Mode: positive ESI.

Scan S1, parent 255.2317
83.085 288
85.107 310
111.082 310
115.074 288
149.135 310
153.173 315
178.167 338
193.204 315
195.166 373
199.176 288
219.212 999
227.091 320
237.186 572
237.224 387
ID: Ion formula C16H31O2+; adduct and structure open. Much of the strong signal is not assigned to this ion. Retention 5.9 min.

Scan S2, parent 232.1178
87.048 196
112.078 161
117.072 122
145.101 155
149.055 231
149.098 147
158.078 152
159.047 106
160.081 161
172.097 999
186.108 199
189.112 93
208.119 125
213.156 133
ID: Ion formula C10H18NO5+; adduct and structure open. Much of the strong signal is not assigned to this ion. Retention 5.9 min.

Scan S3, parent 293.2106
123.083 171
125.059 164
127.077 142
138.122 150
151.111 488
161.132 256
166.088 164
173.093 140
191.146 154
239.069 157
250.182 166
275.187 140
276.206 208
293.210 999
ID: Tentative composition C18H29O3+. Much of the strong signal is not assigned to this ion. Retention 5.9 min.

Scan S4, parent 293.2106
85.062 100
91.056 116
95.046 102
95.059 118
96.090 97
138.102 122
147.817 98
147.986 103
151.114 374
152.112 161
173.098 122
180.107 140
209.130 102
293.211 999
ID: Tentative composition C18H29O3+. A better scan would help confirm this. Much of the strong signal is not assigned to this ion. Retention 5.9 min.

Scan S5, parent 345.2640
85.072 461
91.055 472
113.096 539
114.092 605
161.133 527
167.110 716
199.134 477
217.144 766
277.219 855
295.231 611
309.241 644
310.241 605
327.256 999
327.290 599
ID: Ion formula C19H37O5+; adduct and structure open. Much of the strong signal is not assigned to this ion. Retention 5.9 min.

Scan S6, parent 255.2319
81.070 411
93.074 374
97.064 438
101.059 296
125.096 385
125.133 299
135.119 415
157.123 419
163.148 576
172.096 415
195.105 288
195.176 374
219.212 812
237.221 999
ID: Ion formula C16H31O2+; adduct and structure open. Retention 6.0 min.

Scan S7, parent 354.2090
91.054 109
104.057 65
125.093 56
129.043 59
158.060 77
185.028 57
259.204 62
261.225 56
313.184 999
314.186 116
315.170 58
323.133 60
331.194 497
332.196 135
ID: Tentative composition C22H28NO3+. A better scan would help confirm this. Much of the strong signal is not assigned to this ion. Retention 5.9 min.

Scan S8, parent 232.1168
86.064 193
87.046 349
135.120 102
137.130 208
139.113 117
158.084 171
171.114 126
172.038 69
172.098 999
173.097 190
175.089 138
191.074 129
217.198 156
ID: Ion formula C10H18NO5+; adduct and structure open. A better scan would help confirm this. Retention 5.9 min.

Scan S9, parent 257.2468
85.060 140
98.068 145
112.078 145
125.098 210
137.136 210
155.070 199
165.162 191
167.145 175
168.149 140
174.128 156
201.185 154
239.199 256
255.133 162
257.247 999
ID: Ion formula C16H33O2+; adduct and structure open. A better scan would help confirm this. Much of the strong signal is not assigned to this ion. Retention 6.0 min.

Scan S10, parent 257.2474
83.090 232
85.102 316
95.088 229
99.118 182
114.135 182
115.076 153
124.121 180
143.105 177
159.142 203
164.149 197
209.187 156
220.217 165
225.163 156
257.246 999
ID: Ion formula C16H33O2+; adduct and structure open. Much of the strong signal is not assigned to this ion. Retention 6.1 min.

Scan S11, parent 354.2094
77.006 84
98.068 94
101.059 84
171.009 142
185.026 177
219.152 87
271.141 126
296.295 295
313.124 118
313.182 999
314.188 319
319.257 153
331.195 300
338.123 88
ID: Tentative composition C22H28NO3+. A better scan would help confirm this. Retention 6.0 min.

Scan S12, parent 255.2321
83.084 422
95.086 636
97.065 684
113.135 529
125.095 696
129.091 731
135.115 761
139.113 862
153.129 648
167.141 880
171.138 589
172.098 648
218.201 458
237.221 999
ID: Ion formula C16H31O2+; adduct and structure open. A better scan would help confirm this. Much of the strong signal is not assigned to this ion. Retention 5.9 min.

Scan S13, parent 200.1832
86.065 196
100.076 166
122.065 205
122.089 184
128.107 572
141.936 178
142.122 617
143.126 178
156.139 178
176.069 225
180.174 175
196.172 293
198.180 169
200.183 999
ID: No confident match or formula. Retention 6.0 min.

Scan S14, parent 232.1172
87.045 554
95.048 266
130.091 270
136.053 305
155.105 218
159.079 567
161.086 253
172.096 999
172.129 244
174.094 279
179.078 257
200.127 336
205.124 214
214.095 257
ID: Ion formula C10H18NO5+; adduct and structure open. A better scan would help confirm this. Retention 6.0 min.

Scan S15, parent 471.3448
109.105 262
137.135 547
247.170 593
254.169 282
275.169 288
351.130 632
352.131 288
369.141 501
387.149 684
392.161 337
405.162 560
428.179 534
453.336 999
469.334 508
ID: Tentative composition C30H47O4+. A better scan would help confirm this. Much of the strong signal is not assigned to this ion. Retention 5.9 min.

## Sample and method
Source: Homo sapiens
Mass spectrometer: maXis
Preparation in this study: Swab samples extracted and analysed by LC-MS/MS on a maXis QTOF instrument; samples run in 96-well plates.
Sample metadata: material: skin of right hand
Dataset: Amazon skin and environmental samples
Keywords: Amazon, skin, environment
